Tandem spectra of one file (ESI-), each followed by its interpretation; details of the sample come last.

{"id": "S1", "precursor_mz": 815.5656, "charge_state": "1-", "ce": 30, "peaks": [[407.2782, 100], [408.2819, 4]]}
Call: The ion is C48H79O10-. Retention 4.4 min.

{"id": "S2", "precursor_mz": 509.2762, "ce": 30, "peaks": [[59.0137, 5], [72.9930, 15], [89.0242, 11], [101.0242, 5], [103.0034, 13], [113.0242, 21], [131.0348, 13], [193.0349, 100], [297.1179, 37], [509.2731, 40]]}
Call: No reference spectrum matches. Formula: undetermined. Retention 4.4 min.

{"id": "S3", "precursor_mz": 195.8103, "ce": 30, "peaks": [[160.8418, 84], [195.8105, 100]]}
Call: Reads as inorganic or metal-containing ion. Retention 4.4 min.

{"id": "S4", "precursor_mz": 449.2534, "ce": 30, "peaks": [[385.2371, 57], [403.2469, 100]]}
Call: The ion is C25H37O7-. Retention 4.5 min.

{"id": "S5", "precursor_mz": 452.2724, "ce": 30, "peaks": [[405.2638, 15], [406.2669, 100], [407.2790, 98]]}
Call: The ion is C25H39O7-. Class: Steroids and steroid derivatives. What was isolated is the M+1 isotope of that ion. Retention 4.5 min.

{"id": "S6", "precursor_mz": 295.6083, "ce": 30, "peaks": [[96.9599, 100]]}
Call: Reads as inorganic or metal-containing ion. Retention 4.2 min.

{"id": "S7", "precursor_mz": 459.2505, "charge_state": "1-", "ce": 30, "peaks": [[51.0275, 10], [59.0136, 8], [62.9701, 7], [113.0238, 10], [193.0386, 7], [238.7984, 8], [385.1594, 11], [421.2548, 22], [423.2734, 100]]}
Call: Ion C24H40ClO6-, likely [M+Cl]- of C24H40O6; structure open. Retention 4.4 min.
Peaks: 423.2734 C24H39O6-; 113.0238 C5H5O3-; 59.0136 C2H3O2-
Ranked candidates for C24H40O6 [M+Cl]-: CC(CCC(=O)O)C1CCC2C3C(O)C(O)C4CC(O)CCC4(C)C3CC(O)C12C, p=30%; CC(C(O)CC(=O)O)C1CCC2C3C(O)CC4CC(O)CCC4(C)C3CC(O)C12C, p=16%; 1beta-Hydroxycholic acid, CC(CCC(=O)O)C1CCC2C3C(O)CC4CC(O)CC(O)C4(C)C3CC(O)C12C, p=3%; something else, p=51%

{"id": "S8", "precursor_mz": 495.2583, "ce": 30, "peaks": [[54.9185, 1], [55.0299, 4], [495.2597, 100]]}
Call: Best ion formula, uncertain: C26H39O9-. Another ion of the same compound would help confirm this. Retention 4.3 min.

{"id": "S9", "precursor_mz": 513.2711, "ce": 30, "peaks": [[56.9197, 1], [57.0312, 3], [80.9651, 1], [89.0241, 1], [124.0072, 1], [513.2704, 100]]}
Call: Best ion formula, uncertain: C26H41O10-. Another ion of the same compound would help confirm this. Retention 4.5 min.

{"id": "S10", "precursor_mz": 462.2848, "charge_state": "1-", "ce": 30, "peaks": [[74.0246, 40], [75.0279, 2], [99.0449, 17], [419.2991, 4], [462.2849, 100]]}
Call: Ion C26H40NO6-, likely [M-H]- of C26H41NO6; structure open. Retention 4.3 min.
Peaks: 462.2849 precursor; 99.0449 C5H7O2-; 74.0246 C2H4NO2-
Ranked candidates for C26H41NO6 [M-H]-: 7-oxo-glycodeoxycholate, CC(CCC(=O)NCC(=O)O)C1CCC2C3C(=O)CC4CC(O)CCC4(C)C3CC(O)C12C, p=38%; something else, p=62%

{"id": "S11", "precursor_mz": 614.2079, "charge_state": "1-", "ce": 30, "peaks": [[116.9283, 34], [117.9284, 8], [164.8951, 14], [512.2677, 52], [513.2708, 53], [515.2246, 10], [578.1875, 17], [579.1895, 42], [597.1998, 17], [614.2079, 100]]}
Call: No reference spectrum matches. Formula: undetermined. Mass differences fit 2 H2O to 578.1875. Retention 4.3 min.

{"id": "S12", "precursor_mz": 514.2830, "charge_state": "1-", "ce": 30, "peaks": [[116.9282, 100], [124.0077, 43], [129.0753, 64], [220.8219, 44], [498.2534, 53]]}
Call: Best ion formula, uncertain: C26H44NO7S-. A better scan would help confirm this. Retention 4.5 min.

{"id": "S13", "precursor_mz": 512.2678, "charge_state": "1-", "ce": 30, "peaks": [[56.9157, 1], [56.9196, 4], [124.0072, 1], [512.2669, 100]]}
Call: Best ion formula, uncertain: C26H42NO7S-. Another ion of the same compound would help confirm this. Retention 4.3 min.

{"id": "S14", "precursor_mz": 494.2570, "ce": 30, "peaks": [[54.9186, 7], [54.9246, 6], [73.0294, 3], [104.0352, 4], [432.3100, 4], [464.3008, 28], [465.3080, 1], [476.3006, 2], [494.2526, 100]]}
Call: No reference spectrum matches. Formula: undetermined. The spectrum may be mixed. Retention 4.4 min.

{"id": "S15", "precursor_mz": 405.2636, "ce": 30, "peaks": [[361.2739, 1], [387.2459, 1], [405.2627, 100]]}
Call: Best ion formula, uncertain: C24H37O5-. A better scan would help confirm this. Retention 4.5 min.

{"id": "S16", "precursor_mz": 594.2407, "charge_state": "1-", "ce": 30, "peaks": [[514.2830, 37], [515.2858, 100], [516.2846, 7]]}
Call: Best ion formula, uncertain: C26H44NO10S2-. Retention 4.3 min.
Peaks: 515.2858 C26H43O10-; 514.2830 C26H44NO7S-

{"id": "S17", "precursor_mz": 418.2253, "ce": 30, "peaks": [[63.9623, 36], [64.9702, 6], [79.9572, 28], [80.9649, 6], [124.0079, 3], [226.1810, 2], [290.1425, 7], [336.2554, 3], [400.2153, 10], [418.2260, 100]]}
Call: Ion C20H36NO6S-, likely [M-H]- of C20H37NO6S; structure open. Retention 4.3 min.
Peaks: 418.2260 precursor; 400.2153 C20H34NO5S-; 290.1425 C13H24NO4S-; 226.1810 C13H24NO2-; 124.0079 C2H6NO3S-; 80.9649 HO3S-; 64.9702 HO2S-

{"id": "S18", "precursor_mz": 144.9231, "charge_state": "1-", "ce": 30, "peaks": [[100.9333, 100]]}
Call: Reads as inorganic or metal-containing ion. A better scan would help confirm this. Retention 4.4 min.

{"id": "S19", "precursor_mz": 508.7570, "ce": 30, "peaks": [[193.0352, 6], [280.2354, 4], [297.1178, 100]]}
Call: Reads as multiply charged ion. Another ion of the same compound would help confirm this. Retention 4.4 min.

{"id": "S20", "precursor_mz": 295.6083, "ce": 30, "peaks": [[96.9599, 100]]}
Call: Reads as inorganic or metal-containing ion. Retention 4.3 min.

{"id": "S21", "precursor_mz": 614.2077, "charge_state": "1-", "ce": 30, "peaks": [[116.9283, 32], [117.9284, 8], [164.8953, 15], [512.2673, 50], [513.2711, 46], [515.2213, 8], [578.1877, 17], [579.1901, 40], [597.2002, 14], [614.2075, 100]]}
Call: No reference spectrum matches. Formula: undetermined. Mass differences fit 2 H2O to 578.1877. Retention 4.3 min.

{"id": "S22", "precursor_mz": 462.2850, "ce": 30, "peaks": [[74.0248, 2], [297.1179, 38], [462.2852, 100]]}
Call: Best ion formula, uncertain: C26H40NO6-. A better scan would help confirm this. The spectrum may be mixed. Retention 4.5 min.

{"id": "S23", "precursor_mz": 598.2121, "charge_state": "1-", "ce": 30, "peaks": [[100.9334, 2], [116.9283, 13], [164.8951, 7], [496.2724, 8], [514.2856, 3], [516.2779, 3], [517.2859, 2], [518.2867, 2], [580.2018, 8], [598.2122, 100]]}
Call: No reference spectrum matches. Formula: undetermined. Mass differences fit H2O to 580.2018. Retention 4.3 min.

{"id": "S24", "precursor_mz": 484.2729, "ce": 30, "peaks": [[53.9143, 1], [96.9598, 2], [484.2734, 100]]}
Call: Best ion formula, uncertain: C25H42NO6S-. Another ion of the same compound would help confirm this. Retention 4.2 min.
Peaks: 484.2734 precursor; 96.9598 HO4S-

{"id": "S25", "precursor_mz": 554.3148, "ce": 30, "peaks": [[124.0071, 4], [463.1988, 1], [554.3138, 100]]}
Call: Ion C29H48NO7S-, likely [M-H]- of C29H49NO7S; structure open. A better scan would help confirm this. Retention 4.5 min.
Peaks: 554.3138 precursor; 124.0071 C2H6NO3S-

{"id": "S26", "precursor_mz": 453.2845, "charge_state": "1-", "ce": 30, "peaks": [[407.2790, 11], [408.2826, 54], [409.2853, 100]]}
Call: The ion is C25H41O7-. Some main peaks are unassigned, so the spectrum may be mixed. Retention 4.4 min.

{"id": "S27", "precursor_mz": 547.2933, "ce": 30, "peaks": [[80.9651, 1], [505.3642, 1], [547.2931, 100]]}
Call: Best ion formula, uncertain: C27H49O7P2-. A better scan would help confirm this. Retention 4.3 min.

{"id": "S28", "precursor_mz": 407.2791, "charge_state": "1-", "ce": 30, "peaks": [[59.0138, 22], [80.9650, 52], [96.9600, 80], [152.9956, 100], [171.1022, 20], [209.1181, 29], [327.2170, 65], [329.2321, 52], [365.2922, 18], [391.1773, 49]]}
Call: The ion is C24H39O5-. A better scan would help confirm this. Some main peaks are unassigned, so the spectrum may be mixed. Retention 4.5 min.

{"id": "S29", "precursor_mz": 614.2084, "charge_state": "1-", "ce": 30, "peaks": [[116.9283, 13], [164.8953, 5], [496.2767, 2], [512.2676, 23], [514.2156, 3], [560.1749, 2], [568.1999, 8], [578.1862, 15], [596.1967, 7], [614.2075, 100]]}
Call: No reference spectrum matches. Formula: undetermined. Mass differences fit H2O to 596.1967, 2 H2O to 578.1862. Retention 4.4 min.

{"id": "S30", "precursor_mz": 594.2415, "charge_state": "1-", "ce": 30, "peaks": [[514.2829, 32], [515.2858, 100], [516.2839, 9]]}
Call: Best ion formula, uncertain: C26H44NO10S2-. Retention 4.3 min.
Peaks: 515.2858 C26H43O10-; 514.2829 C26H44NO7S-

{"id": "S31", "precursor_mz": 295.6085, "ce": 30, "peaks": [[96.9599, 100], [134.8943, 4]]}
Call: Reads as inorganic or metal-containing ion. Retention 4.5 min.

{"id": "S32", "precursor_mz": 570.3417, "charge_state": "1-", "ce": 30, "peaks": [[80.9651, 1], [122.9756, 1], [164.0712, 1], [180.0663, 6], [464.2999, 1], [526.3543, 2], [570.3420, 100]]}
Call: [M-H]- of C33H49NO7; probably Tyr-CA, CC(CCC(=O)NC(Cc1ccc(O)cc1)C(=O)O)C1CCC2C3C(O)CC4CC(O)CCC4(C)C3CC(O)C12C or a near isomer. Class: Steroids and steroid derivatives. Retention 4.4 min.
Peaks: 570.3420 precursor; 464.2999 C26H42NO6-; 180.0663 C9H10NO3-; 164.0712 C9H10NO2-
Ranked candidates for C33H49NO7 [M-H]-: Tyr-CA, CC(CCC(=O)NC(Cc1ccc(O)cc1)C(=O)O)C1CCC2C3C(O)CC4CC(O)CCC4(C)C3CC(O)C12C, p=10%; Tyr-aMCA, CC(CCC(=O)NC(Cc1ccc(O)cc1)C(=O)O)C1CCC2C3C(O)C(O)C4CC(O)CCC4(C)C3CCC12C (in silico), p=5%; CC(CCC(=O)NC(Cc1ccc(O)cc1)C(=O)O)C1C(O)CC2C3C(O)CC4CC(O)CCC4(C)C3CCC21C (in silico), p=3%; something else, p=82%

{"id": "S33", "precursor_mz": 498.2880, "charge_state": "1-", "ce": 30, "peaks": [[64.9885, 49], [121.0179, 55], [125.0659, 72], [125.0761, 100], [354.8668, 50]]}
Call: Best ion formula, uncertain: C26H44NO6S-. A better scan would help confirm this. Some main peaks are unassigned, so the spectrum may be mixed. Retention 4.3 min.

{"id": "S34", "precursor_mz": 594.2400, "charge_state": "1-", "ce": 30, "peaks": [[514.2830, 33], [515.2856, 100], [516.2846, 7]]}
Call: Best ion formula, uncertain: C26H44NO10S2-. Class: Steroids and steroid derivatives. Retention 4.4 min.
Peaks: 515.2856 C26H43O10-; 514.2830 C26H44NO7S-

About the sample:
Organism or sample type: Mus musculus
Mass spectrometer: Thermo Orbitrap Exploris 120
Preparation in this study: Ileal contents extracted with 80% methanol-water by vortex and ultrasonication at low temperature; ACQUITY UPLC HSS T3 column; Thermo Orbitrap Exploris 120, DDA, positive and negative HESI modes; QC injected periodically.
Dose: 24 mg/kg
Strain: C57BL/6J
Treatment: sodium fluoride (gavage)
Time: 8 weeks
Extract: 80% methanol-water
Material: ileal contents
Project: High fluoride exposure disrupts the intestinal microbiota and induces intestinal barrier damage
